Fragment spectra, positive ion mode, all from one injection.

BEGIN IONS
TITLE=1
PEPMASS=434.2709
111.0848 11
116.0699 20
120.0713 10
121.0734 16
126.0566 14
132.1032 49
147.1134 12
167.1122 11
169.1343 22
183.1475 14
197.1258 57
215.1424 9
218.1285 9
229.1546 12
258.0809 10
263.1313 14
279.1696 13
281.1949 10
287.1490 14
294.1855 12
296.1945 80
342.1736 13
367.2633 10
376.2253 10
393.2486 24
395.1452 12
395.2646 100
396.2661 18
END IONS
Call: By mass alone: 126.0566 C6H8NO2+, 116.0699 C5H10NO2+. Retention 3.9 min.

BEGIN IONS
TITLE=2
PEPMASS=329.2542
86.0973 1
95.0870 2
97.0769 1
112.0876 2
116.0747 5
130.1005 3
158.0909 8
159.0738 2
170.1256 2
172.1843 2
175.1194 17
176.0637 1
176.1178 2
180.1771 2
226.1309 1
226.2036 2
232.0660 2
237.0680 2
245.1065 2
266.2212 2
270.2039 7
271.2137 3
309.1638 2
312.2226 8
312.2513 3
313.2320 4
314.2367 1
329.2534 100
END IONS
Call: Ion C16H33N4O3+, likely [M+H]+ of C16H32N4O3; structure open. Class: Carboxylic acids and derivatives. Confidence 0.88. Retention 3.9 min.
Annotated peaks: m/z 329.2534 C16H33N4O3+ (precursor); m/z 271.2137 C13H27N4O2+ (loss of C3H6O); m/z 270.2039 C15H28NO3+ (loss of CH5N3); m/z 266.2212 C15H28N3O+ (loss of CH5NO2); m/z 176.1178 C10H14N3+; m/z 175.1194 C6H15N4O2+; m/z 158.0909 C6H12N3O2+; m/z 112.0876 C5H10N3+; m/z 97.0769 C5H9N2+; m/z 95.0870 C7H11+; m/z 86.0973 C5H12N+
Possible structures for C16H32N4O3 [M+H]+ (probability): C10:0 N-Acyl Arginine, CCCCCCCCCC(=O)NC(CCCNC(=N)N)C(=O)O (in silico) 0.11; other 0.89

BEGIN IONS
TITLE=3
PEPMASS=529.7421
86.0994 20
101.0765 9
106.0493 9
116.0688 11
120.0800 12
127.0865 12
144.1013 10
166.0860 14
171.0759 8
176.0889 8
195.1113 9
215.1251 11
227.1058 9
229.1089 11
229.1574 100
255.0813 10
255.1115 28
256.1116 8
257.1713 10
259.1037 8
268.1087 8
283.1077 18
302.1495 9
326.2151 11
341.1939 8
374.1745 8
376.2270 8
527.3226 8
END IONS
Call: By mass alone: 116.0688 C5H10NO2+, 106.0493 C3H8NO3+. Retention 4.0 min.

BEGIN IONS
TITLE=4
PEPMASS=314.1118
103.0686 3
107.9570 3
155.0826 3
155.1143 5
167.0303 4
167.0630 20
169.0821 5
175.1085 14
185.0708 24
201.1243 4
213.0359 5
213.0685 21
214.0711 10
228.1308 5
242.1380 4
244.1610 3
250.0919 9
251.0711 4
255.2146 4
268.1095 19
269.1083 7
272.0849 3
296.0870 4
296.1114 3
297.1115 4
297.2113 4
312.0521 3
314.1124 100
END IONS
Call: Best ion formula, uncertain: C16H16N3O4+. A better scan would help confirm this. Retention 4.0 min.

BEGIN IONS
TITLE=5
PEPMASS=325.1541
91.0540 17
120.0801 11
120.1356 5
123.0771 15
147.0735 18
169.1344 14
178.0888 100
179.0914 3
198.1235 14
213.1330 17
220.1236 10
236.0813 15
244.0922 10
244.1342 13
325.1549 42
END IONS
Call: Best ion formula, uncertain: C19H21N2O3+. A better scan would help confirm this. Retention 4.0 min.

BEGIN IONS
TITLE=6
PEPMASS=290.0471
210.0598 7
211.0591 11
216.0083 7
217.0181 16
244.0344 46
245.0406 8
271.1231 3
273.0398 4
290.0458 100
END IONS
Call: Composition C14H12NO4S+; not identified further. A better scan would help confirm this. Retention 4.0 min.

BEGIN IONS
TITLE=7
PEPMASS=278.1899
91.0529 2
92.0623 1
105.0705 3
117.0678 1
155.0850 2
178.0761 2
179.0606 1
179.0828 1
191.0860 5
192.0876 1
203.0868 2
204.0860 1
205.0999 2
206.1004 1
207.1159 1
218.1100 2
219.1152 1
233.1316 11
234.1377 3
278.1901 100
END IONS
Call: Composition C20H24N+; not identified further. A better scan would help confirm this. Confidence 0.98. Retention 4.1 min.
Annotated peaks: m/z 278.1901 C20H24N+ (precursor); m/z 233.1316 C18H17+ (loss of C2H7N); m/z 207.1159 C16H15+ (loss of C4H9N); m/z 205.0999 C16H13+ (loss of C4H11N); m/z 191.0860 C15H11+ (loss of C5H13N); m/z 155.0850 C12H11+; m/z 117.0678 C9H9+; m/z 105.0705 C8H9+; m/z 91.0529 C7H7+

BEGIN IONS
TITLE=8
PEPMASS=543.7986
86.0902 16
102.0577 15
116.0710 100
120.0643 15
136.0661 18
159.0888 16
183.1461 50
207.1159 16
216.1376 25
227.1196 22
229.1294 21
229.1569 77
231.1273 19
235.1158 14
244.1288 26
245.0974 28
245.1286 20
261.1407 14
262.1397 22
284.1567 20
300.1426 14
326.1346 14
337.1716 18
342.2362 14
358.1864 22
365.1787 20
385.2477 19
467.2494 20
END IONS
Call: By mass alone: 120.0643 C4H10NO3+, 116.0710 C5H10NO2+. Retention 4.1 min.

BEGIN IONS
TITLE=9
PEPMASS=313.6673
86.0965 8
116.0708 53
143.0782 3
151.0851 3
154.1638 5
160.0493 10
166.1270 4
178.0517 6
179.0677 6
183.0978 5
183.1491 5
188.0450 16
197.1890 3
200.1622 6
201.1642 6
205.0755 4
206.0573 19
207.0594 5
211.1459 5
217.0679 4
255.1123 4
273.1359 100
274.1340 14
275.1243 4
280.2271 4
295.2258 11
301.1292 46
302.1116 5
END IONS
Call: By mass alone: 86.0965 C5H12N+. Retention 4.2 min.

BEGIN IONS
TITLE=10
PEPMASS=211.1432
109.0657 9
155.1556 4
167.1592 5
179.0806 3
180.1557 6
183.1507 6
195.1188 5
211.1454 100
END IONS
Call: Ion C11H19N2O2+, likely [M+H]+ of C11H18N2O2; structure open. Confidence 0.74. Retention 4.2 min.
Annotated peaks: m/z 211.1454 C11H19N2O2+ (precursor); m/z 183.1507 C10H19N2O+ (loss of CO); m/z 155.1556 C9H19N2+ (loss of C2O2); m/z 109.0657 C7H9O+

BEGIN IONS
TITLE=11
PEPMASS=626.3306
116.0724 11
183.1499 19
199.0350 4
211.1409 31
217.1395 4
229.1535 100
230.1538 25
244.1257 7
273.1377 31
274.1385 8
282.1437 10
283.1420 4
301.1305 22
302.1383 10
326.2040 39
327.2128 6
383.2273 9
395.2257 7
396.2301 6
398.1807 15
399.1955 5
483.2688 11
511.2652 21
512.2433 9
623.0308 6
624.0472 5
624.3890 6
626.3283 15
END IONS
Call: Ion C31H44N7O7+, likely [M+H]+ of C31H43N7O7; structure open. A better scan would help confirm this. Confidence 0.79. Retention 4.2 min.
Annotated peaks: m/z 626.3283 C31H44N7O7+ (precursor); m/z 244.1257 C5H18N5O6+; m/z 230.1538 C15H20NO+; m/z 229.1535 C11H21N2O3+; m/z 217.1395 C7H17N6O2+; m/z 211.1409 C6H19N4O4+; m/z 183.1499 C10H19N2O+

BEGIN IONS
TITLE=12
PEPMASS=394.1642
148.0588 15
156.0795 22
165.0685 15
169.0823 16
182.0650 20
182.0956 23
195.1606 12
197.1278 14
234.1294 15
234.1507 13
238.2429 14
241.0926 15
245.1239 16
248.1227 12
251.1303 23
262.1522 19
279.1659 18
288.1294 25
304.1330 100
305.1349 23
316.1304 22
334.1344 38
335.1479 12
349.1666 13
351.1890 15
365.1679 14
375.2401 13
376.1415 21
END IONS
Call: Candidate ion formulas, none certain: C15H28N3O7S+ (87% of fragment height). Retention 4.2 min.

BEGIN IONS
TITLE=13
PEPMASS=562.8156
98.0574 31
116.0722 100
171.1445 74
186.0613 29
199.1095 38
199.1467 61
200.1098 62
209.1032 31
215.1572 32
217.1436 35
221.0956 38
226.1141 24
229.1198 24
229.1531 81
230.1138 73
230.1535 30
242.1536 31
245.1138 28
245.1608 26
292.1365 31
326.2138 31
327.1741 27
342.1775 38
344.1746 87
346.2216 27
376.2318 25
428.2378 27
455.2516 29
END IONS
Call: By mass alone: 116.0722 C5H10NO2+. Retention 4.2 min.

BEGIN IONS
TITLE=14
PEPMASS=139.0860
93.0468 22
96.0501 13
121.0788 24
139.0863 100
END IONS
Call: Composition C7H11N2O+; not identified further. A better scan would help confirm this. Retention 4.2 min.

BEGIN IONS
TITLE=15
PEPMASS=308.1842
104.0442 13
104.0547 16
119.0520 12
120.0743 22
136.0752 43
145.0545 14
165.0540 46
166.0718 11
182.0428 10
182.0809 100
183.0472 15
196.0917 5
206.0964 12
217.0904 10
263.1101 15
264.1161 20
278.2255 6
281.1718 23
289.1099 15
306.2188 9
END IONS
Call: Likely Tyr-C8:0, CCCCCCCC(=O)NC(Cc1ccc(O)cc1)C(=O)O or a close isomer (C17H25NO4, [M+H]+). Class: Carboxylic acids and derivatives. Confidence 0.77. Retention 4.3 min.
Annotated peaks: m/z 281.1718 C16H25O4+ (loss of HCN); m/z 206.0964 C15H12N+; m/z 182.0809 C9H12NO3+; m/z 182.0428 C8H8NO4+; m/z 165.0540 C9H9O3+; m/z 136.0752 C8H10NO+
Possible structures for C17H25NO4 [M+H]+ (probability): Tyr-C8:0, CCCCCCCC(=O)NC(Cc1ccc(O)cc1)C(=O)O 0.38; CCC(CC)CCC(=O)NC(Cc1ccc(O)cc1)C(=O)O (in silico) 0.03; other 0.59

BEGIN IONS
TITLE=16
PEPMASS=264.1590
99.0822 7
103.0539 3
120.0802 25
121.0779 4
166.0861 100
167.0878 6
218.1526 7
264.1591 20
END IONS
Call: [M+H]+ of C15H21NO3; best candidate, uncertain: Phe-C6:0, CCCCCC(=O)NC(Cc1ccccc1)C(=O)O. Class: Carboxylic acids and derivatives. Confidence 0.64. Retention 4.3 min.
Annotated peaks: m/z 264.1591 C15H22NO3+ (precursor); m/z 218.1526 C14H20NO+ (loss of CH2O2); m/z 166.0861 C9H12NO2+ (loss of C6H10O); m/z 120.0802 C8H10N+; m/z 99.0822 C6H11O+
Possible structures for C15H21NO3 [M+H]+ (probability): Phe-C6:0, CCCCCC(=O)NC(Cc1ccccc1)C(=O)O 0.64; 2-(4-methylpentanoylamino)-3-phenylpropanoic acid, CC(C)CCC(=O)NC(Cc1ccccc1)C(=O)O 0.07; other 0.29

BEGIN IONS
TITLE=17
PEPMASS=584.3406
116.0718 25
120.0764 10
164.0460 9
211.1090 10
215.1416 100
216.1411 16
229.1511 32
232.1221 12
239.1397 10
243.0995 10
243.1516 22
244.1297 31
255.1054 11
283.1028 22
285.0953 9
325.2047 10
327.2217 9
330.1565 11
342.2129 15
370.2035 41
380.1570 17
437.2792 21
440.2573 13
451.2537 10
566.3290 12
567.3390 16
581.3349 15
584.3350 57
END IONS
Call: Mass differences fit H2O to 566.3290. By mass alone: 116.0718 C5H10NO2+. Retention 4.3 min.

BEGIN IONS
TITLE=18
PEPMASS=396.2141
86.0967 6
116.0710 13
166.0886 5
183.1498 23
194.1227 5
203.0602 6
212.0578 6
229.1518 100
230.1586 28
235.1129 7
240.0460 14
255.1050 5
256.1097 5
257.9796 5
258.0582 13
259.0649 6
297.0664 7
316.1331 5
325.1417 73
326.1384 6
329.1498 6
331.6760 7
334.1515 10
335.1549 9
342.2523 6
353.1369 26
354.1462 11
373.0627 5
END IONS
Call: By mass alone: 116.0710 C5H10NO2+, 86.0967 C5H12N+. Retention 4.3 min.

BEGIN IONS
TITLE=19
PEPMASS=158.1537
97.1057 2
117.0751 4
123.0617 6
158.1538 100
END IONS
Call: Composition C9H20NO+; not identified further. A better scan would help confirm this. Retention 4.4 min.

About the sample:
Organism: Staphylococcus epidermidis
Mass spectrometer: maXis
Run details: medium: Tryptic Soy Broth; material: bacterial culture supernatant extract; setting: healthy human skin isolate; extract: methanol
Title: Staphylococcus healthy skin isolates
